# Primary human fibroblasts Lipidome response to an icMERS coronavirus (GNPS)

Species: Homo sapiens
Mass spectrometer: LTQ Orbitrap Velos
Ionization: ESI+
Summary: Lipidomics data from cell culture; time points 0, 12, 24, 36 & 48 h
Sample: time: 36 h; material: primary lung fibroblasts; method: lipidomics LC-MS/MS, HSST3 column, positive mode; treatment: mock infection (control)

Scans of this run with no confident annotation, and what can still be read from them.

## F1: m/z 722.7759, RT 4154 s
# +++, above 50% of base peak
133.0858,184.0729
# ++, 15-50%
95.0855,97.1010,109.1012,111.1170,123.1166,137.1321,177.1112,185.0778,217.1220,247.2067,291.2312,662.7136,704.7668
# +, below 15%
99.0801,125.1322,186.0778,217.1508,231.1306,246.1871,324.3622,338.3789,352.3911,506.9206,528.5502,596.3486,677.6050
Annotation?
Precursor loses H2O to 704.7668. Small ions: 137.1321 C10H17+, 125.1322 C9H17+, 123.1166 C9H15+, 111.1170 C8H15+, 109.1012 C8H13+, 97.1010 C7H13+, 95.0855 C7H11+.

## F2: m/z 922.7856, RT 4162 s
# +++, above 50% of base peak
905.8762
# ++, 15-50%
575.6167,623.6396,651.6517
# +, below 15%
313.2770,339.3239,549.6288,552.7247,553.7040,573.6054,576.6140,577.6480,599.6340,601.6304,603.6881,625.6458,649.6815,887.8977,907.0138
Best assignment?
Tentative composition C59H104NO6+.

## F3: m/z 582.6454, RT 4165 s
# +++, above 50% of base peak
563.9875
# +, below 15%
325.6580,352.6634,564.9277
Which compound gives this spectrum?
Likely inorganic or metal-containing ion.

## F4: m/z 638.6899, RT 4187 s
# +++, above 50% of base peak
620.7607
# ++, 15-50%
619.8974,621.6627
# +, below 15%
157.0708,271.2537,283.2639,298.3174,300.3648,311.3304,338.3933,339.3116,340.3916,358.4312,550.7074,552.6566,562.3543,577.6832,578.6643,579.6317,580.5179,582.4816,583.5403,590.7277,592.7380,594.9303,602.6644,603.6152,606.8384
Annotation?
Likely inorganic or metal-containing ion.

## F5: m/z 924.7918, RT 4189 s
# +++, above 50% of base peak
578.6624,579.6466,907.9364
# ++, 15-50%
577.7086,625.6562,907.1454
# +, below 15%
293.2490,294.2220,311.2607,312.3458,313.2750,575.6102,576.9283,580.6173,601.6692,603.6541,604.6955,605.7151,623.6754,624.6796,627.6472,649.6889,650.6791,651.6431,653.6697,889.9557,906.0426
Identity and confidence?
Tentative composition C59H104NO6+. What was isolated is the M+2 isotope of that ion.

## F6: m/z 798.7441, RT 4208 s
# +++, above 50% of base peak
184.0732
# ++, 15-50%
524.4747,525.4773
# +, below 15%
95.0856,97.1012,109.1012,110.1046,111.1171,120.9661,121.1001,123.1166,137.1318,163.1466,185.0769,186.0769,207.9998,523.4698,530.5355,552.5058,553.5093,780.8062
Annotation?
Small ions: 123.1166 C9H15+, 109.1012 C8H13+, 97.1012 C7H13+, 95.0856 C7H11+.

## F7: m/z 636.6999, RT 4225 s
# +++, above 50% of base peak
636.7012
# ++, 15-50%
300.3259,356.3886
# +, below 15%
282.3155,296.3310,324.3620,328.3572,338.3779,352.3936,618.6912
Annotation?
Tentative composition C43H90NO+.
Peak assignments: 636.7012 C43H90NO+ (precursor); 618.6912 C43H88N+ (loss of H2O); 356.3886 C23H50NO+; 352.3936 C24H50N+; 338.3779 C23H48N+; 328.3572 C21H46NO+; 324.3620 C22H46N+; 300.3259 C19H42NO+; 296.3310 C20H42N+; 282.3155 C19H40N+

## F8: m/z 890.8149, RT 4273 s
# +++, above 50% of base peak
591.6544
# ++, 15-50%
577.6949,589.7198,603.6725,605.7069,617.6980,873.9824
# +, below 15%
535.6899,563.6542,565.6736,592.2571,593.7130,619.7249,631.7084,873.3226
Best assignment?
Tentative composition C56H108NO6+.

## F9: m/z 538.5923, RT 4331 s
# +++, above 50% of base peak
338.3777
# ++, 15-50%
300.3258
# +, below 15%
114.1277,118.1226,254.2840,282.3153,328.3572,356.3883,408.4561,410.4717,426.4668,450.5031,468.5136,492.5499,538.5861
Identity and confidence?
Ion C36H76NO+, likely [M+H]+ of C36H75NO; structure open. Likely class: Organonitrogen compounds.
Peak assignments: 538.5861 C36H76NO+ (precursor); 450.5031 C31H64N+ (loss of C5H12O); 408.4561 C28H58N+ (loss of C8H18O); 338.3777 C23H48N+; 328.3572 C21H46NO+; 300.3258 C19H42NO+; 282.3153 C19H40N+

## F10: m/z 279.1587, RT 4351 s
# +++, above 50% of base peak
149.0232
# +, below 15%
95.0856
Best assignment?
[M+H]+ of C16H22O4; a weak lead is Dibutyl phthalate, CCCCOC(=O)c1ccccc1C(=O)OCCCC or something close to it. Likely class: Benzene and substituted derivatives.
Possible structures for C16H22O4 [M+H]+ (probability): Dibutyl phthalate, CCCCOC(=O)c1ccccc1C(=O)OCCCC (52%); Diisobutyl phthalate, CC(C)COC(=O)c1ccccc1C(=O)OCC(C)C (7%); MEHP, CCCCC(CC)COC(=O)c1ccccc1C(=O)O (5%); other (36%)
Peak assignments: 149.0232 C8H5O3+ (loss of C8H18O)

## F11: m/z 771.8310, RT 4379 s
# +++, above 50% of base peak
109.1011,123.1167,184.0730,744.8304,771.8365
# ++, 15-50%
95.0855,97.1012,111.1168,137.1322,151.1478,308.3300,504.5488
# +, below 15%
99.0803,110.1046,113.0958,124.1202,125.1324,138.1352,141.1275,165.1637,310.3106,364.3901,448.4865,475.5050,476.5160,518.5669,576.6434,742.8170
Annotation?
Small ions: 165.1637 C12H21+, 151.1478 C11H19+, 137.1322 C10H17+, 125.1324 C9H17+, 123.1167 C9H15+, 111.1168 C8H15+, 109.1011 C8H13+, 97.1012 C7H13+, 95.0855 C7H11+.

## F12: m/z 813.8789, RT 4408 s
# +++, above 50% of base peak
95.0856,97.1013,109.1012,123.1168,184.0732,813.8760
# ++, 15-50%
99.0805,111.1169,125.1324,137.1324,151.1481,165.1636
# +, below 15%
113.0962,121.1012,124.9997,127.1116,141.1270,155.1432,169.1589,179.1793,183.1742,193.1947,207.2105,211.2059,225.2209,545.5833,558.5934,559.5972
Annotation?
Small ions: 165.1636 C12H21+, 151.1481 C11H19+, 137.1324 C10H17+, 125.1324 C9H17+, 123.1168 C9H15+, 121.1012 C9H13+, 111.1169 C8H15+, 109.1012 C8H13+, 97.1013 C7H13+, 95.0856 C7H11+.

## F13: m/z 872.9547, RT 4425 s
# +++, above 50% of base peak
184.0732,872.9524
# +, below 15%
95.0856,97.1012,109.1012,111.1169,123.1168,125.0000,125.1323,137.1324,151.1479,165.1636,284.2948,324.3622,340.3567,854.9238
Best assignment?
Small ions: 151.1479 C11H19+, 137.1324 C10H17+, 123.1168 C9H15+, 109.1012 C8H13+, 97.1012 C7H13+, 95.0856 C7H11+.

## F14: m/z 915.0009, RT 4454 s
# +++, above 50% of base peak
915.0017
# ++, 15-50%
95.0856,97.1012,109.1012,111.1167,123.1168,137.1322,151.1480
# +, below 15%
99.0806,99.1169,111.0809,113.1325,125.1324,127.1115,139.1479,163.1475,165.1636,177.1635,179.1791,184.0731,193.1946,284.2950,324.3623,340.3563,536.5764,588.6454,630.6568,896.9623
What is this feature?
Small ions: 165.1636 C12H21+, 163.1475 C12H19+, 151.1480 C11H19+, 139.1479 C10H19+, 137.1322 C10H17+, 125.1324 C9H17+, 123.1168 C9H15+, 113.1325 C8H17+, 111.1167 C8H15+, 111.0809 C7H11O+, 109.1012 C8H13+, 99.1169 C7H15+, 97.1012 C7H13+, 95.0856 C7H11+.

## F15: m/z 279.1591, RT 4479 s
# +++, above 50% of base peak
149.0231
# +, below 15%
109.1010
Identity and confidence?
[M+H]+ of C16H22O4; a weak lead is Dibutyl phthalate, CCCCOC(=O)c1ccccc1C(=O)OCCCC or something close to it. Likely class: Benzene and substituted derivatives.
Possible structures for C16H22O4 [M+H]+ (probability): Dibutyl phthalate, CCCCOC(=O)c1ccccc1C(=O)OCCCC (52%); Diisobutyl phthalate, CC(C)COC(=O)c1ccccc1C(=O)OCC(C)C (7%); MEHP, CCCCC(CC)COC(=O)c1ccccc1C(=O)O (5%); other (36%)
Peak assignments: 149.0231 C8H5O3+ (loss of C8H18O)

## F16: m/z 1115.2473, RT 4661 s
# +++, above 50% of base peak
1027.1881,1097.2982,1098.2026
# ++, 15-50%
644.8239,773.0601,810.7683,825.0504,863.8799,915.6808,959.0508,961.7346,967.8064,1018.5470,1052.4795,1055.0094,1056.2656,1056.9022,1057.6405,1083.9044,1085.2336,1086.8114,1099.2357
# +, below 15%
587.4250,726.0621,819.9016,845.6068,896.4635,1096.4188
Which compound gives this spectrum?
Precursor loses CH2O to 1085.2336.

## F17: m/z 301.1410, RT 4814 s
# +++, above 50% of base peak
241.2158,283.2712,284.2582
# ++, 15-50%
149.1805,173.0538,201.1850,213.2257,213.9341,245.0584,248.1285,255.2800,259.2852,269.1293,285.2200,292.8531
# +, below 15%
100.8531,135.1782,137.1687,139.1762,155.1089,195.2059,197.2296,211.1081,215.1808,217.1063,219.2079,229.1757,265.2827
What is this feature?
Tentative composition C16H22NaO4+. A better scan would help confirm this.

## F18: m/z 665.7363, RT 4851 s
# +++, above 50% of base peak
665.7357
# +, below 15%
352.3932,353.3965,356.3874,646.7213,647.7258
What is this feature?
Likely inorganic or metal-containing ion. A better scan would help confirm this.

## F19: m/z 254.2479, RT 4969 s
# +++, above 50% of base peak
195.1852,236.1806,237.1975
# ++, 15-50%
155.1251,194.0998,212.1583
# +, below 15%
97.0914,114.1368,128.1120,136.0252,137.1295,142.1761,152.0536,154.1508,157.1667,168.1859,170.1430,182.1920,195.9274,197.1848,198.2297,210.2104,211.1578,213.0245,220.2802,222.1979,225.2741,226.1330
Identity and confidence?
Tentative composition C16H32NO+. A better scan would help confirm this. Some main peaks are unassigned, so the spectrum may be mixed.
